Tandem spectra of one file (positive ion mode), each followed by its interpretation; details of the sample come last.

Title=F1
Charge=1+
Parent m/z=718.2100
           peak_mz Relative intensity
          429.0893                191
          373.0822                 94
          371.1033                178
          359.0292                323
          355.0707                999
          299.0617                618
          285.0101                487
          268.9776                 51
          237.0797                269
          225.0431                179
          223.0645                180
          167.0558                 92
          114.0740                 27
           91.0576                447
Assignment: Reads as siloxane background ion. Confidence 0.95. Retention time: 11.7 min.

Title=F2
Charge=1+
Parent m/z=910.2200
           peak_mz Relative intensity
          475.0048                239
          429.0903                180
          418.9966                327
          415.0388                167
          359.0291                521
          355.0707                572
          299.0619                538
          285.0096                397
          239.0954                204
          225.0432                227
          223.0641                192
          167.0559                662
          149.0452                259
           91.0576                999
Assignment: Reads as siloxane background ion. Confidence 0.95. Retention time: 11.8 min.

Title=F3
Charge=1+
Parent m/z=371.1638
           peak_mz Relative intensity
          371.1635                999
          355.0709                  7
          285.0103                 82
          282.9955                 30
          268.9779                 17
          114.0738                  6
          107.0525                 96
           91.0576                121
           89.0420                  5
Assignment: Reads as siloxane background ion. This scan alone may not settle the call. Confidence 0.93. Retention time: 11.8 min.

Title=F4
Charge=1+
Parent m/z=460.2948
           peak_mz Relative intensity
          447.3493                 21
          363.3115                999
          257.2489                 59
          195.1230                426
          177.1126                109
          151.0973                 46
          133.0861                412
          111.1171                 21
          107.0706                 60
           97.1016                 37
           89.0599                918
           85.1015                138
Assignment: Likely CCCCCCCCCCCCOCCOCCOCCOCCOS(=O)(=O)O or a close isomer (C20H42O8S, [M+NH4]+). Likely class: Organic sulfuric acids and derivatives. Confidence 0.75. Retention time: 11.6 min.
Peak assignments: 85.1015: C6H13+; 89.0599: C4H9O2+; 107.0706: C4H11O3+; 133.0861: C6H13O3+; 151.0973: C6H15O4+; 177.1126: C8H17O4+; 195.1230: C8H19O5+; 363.3115: C20H43O5+ (loss of H3NO3S)
Structure candidates for C20H42O8S [M+NH4]+, most likely first: 75% CCCCCCCCCCCCOCCOCCOCCOCCOS(=O)(=O)O; 25% none of these

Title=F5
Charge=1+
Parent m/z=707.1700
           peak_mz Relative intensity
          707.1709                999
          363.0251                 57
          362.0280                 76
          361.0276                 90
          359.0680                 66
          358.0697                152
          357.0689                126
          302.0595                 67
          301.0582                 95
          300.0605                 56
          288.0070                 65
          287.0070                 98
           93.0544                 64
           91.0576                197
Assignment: By mass alone: 93.0544 C3H9O3+. No formula scored well. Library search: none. Retention time: 12.0 min.

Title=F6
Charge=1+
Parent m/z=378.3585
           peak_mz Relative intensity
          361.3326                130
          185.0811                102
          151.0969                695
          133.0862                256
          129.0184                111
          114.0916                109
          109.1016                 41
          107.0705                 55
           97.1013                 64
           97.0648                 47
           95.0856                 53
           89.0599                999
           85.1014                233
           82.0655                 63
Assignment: Tentatively 2-[2-(2-pentadecoxyethoxy)ethoxy]ethanol, CCCCCCCCCCCCCCCOCCOCCOCCO or a related isomer (C21H44O4, [M+NH4]+). Likely class: Organooxygen compounds. Confidence 0.64. Retention time: 11.6 min.
Peak assignments: 85.1014: C6H13+; 95.0856: C7H11+; 97.0648: C6H9O+; 97.1013: C7H13+; 107.0705: C4H11O3+; 109.1016: C8H13+; 151.0969: C6H15O4+; 361.3326: C21H45O4+ (loss of NH3)
Structure candidates for C21H44O4 [M+NH4]+, most likely first: 64% 2-[2-(2-pentadecoxyethoxy)ethoxy]ethanol, CCCCCCCCCCCCCCCOCCOCCOCCO; 36% none of these

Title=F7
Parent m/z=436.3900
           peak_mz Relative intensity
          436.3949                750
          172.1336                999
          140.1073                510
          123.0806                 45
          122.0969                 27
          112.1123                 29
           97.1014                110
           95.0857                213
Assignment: Ranked ion formulas (unconfirmed): C26H50N3O2+, score 0.86. If right, neutral C26H49N3O2, [M+H]+. If C26H50N3O2+: peaks explained: 172.1336 C9H18NO2+, 140.1073 C8H14NO+, 123.0806 C8H11O+, 97.1014 C7H13+, 95.0857 C7H11+. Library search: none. Retention time: 11.8 min.

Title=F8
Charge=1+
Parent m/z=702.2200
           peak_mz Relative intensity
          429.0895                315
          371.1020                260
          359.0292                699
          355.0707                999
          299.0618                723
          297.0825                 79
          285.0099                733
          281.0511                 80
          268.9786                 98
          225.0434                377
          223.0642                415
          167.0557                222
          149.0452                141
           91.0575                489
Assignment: Reads as siloxane background ion. Confidence 0.95. Retention time: 12.0 min.

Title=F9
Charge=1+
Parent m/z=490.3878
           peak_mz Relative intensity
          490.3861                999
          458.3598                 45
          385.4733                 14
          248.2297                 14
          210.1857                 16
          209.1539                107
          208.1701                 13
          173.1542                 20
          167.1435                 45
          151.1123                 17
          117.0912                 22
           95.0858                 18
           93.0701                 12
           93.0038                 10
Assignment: By mass alone: 173.1542 C10H21O2+, 167.1435 C11H19O+, 151.1123 C10H15O+, 117.0912 C6H13O2+, 95.0858 C7H11+, 93.0701 C7H9+. No formula scored well. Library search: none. Retention time: 11.8 min.

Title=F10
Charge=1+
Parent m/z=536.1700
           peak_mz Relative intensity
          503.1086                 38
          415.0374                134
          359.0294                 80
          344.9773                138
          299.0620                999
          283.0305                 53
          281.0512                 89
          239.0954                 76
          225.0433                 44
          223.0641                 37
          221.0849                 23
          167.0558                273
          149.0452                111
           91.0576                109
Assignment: Reads as siloxane background ion. Confidence 0.95. Retention time: 12.1 min.

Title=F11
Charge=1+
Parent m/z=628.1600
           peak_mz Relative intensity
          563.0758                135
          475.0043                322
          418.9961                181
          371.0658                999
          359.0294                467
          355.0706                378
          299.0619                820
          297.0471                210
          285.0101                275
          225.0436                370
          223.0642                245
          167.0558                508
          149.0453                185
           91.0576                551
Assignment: Reads as siloxane background ion. Confidence 0.95. Retention time: 11.8 min.

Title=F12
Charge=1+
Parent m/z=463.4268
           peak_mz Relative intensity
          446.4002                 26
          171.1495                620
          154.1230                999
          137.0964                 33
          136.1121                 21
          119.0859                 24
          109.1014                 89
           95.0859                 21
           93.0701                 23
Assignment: The ion is C29H55N2O2+. This scan alone may not settle the call. Confidence 0.97. Retention time: 11.7 min.
Peak assignments: 109.1014: C8H13+; 154.1230: C9H16NO+; 171.1495: C9H19N2O+

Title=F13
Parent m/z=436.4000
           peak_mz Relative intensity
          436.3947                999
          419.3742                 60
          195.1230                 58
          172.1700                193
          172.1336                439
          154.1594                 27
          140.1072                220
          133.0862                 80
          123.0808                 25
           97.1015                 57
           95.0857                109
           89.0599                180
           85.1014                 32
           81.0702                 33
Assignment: Neutral losses: NH3 to 419.3742. By mass alone: 172.1700 C10H22NO+, 172.1336 C9H18NO2+, 154.1594 C10H20N+, 140.1072 C8H14NO+, 133.0862 C6H13O3+, 123.0808 C8H11O+, 97.1015 C7H13+, 95.0857 C7H11+, 89.0599 C4H9O2+, 85.1014 C6H13+, 81.0702 C6H9+. No formula scored well. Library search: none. Retention time: 11.9 min.

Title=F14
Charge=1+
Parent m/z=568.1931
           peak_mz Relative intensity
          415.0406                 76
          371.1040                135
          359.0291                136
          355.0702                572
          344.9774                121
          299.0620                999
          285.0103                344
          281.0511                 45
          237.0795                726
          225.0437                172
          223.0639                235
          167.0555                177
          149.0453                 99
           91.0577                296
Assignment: Reads as siloxane background ion. Confidence 0.95. Retention time: 11.8 min.

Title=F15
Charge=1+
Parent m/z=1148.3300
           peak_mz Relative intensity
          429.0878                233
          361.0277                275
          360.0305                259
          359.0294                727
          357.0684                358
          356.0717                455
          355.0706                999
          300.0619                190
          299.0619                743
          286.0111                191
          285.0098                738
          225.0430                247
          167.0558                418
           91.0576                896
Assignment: Reads as siloxane background ion. Confidence 0.95. Retention time: 12.2 min.

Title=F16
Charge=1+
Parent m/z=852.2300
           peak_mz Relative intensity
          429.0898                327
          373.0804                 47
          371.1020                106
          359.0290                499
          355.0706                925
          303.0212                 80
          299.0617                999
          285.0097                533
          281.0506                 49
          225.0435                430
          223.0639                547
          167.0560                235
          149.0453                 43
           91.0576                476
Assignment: Reads as siloxane background ion. Confidence 0.95. Retention time: 12.0 min.

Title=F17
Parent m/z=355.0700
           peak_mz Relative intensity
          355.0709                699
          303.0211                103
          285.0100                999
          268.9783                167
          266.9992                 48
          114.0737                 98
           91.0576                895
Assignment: Reads as siloxane background ion. Confidence 0.95. Retention time: 12.1 min.

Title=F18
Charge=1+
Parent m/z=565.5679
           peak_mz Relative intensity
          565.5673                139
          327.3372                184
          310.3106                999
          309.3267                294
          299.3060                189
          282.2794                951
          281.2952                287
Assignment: Likely N-[2-(hexadecanoylamino)ethyl]octadecanamide, CCCCCCCCCCCCCCCCCC(=O)NCCNC(=O)CCCCCCCCCCCCCCC or a close isomer (C36H72N2O2, [M+H]+). Likely class: Fatty Acyls. Confidence 0.73. Retention time: 12.2 min.
Peak assignments: 281.2952: C18H37N2+; 282.2794: C18H36NO+; 299.3060: C18H39N2O+; 309.3267: C20H41N2+; 310.3106: C20H40NO+; 327.3372: C20H43N2O+; 565.5673: C36H73N2O2+ precursor
Structure candidates for C36H72N2O2 [M+H]+, most likely first: 73% N-[2-(hexadecanoylamino)ethyl]octadecanamide, CCCCCCCCCCCCCCCCCC(=O)NCCNC(=O)CCCCCCCCCCCCCCC; 27% none of these

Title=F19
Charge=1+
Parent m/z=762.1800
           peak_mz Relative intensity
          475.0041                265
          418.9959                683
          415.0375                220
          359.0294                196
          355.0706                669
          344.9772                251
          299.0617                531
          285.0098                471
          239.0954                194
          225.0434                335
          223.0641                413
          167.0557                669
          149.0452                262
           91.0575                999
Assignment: Reads as siloxane background ion. Confidence 0.95. Retention time: 12.0 min.

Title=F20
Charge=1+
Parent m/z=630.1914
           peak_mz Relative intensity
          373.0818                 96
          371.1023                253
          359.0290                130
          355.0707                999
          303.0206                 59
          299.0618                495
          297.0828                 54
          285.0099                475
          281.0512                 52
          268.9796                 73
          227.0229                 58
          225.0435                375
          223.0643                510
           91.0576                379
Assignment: Reads as siloxane background ion. Confidence 0.95. Retention time: 12.1 min.

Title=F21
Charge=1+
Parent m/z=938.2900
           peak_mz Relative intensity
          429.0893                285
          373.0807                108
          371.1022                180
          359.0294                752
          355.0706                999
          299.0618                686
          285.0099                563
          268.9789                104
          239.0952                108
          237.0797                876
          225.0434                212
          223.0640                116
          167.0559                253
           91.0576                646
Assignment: Reads as siloxane background ion. Confidence 0.95. Retention time: 12.0 min.

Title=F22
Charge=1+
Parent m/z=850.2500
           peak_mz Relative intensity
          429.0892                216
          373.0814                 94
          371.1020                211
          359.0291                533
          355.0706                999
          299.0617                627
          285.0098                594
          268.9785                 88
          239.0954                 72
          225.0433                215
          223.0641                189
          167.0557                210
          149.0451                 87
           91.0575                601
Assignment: Reads as siloxane background ion. Confidence 0.95. Retention time: 11.6 min.

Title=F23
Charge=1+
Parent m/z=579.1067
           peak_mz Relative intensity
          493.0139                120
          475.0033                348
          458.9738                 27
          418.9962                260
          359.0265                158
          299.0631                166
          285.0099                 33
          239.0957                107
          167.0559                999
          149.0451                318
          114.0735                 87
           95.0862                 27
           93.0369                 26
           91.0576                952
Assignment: Reads as siloxane background ion. Confidence 0.95. Retention time: 11.9 min.

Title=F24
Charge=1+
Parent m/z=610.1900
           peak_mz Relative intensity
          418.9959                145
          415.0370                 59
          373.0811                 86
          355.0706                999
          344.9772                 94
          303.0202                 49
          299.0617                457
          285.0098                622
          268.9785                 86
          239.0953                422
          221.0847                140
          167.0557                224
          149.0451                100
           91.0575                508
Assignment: Reads as siloxane background ion. Confidence 0.95. Retention time: 12.2 min.

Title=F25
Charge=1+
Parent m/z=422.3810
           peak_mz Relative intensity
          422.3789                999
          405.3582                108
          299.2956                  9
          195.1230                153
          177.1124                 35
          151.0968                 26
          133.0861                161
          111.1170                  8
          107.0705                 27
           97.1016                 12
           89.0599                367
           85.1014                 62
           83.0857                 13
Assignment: By mass alone: 151.0968 C6H15O4+, 133.0861 C6H13O3+, 107.0705 C4H11O3+, 89.0599 C4H9O2+, 85.1014 C6H13+. No formula scored well. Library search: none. Retention time: 11.6 min.

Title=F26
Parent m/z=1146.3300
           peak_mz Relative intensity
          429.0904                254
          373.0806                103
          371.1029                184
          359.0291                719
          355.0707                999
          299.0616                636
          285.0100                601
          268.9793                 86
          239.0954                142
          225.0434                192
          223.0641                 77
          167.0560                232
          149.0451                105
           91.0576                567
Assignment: Reads as siloxane background ion. Confidence 0.95. Retention time: 12.2 min.

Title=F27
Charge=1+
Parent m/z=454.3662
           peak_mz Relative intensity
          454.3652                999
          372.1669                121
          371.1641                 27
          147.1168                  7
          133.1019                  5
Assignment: The ion is C28H49NNaO2+. This ion alone may not settle the call. Retention time: 11.8 min.

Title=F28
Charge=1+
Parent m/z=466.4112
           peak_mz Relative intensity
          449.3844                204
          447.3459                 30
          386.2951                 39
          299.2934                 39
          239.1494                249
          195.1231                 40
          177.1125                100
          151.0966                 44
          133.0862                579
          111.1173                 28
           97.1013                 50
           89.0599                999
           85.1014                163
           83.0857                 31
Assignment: Tentatively CCCCCCCCCCCCCCCOCCOCCOCCOCCOCCO or a related isomer (C25H52O6, [M+NH4]+). Likely class: Organooxygen compounds. Confidence 0.54. Retention time: 11.6 min.
Peak assignments: 85.1014: C6H13+; 97.1013: C7H13+; 151.0966: C6H15O4+; 195.1231: C8H19O5+; 239.1494: C10H23O6+; 449.3844: C25H53O6+ (loss of NH3)
Structure candidates for C25H52O6 [M+NH4]+, most likely first: 54% CCCCCCCCCCCCCCCOCCOCCOCCOCCOCCO; 46% none of these

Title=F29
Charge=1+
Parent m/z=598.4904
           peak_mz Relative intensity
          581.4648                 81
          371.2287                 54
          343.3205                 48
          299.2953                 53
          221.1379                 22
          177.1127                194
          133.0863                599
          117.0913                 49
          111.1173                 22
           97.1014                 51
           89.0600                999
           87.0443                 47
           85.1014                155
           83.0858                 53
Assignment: Tentatively CCCCCCCCCCCCCCCOCCOCCOCCOCCOCCOCCOCCOCCO or a related isomer (C31H64O9, [M+NH4]+). Likely class: Organooxygen compounds. Confidence 0.68. Retention time: 11.5 min.
Peak assignments: 83.0858: C6H11+; 85.1014: C6H13+; 87.0443: C4H7O2+; 97.1014: C7H13+; 117.0913: C6H13O2+; 299.2953: C19H39O2+; 371.2287: C16H35O9+; 581.4648: C31H65O9+ (loss of NH3)
Structure candidates for C31H64O9 [M+NH4]+, most likely first: 68% CCCCCCCCCCCCCCCOCCOCCOCCOCCOCCOCCOCCOCCO; 32% none of these

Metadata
Source given for the study: environmental samples
MS platform: Q Exactive
Preparation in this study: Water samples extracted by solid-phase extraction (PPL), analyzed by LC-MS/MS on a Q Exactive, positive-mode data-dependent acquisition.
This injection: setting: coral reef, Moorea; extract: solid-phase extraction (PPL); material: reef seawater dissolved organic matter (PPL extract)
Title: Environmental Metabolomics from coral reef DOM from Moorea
Keywords: DOM, Coral Reef, Moorea, Diossolved Organic Matter, Environmental Metabolomics
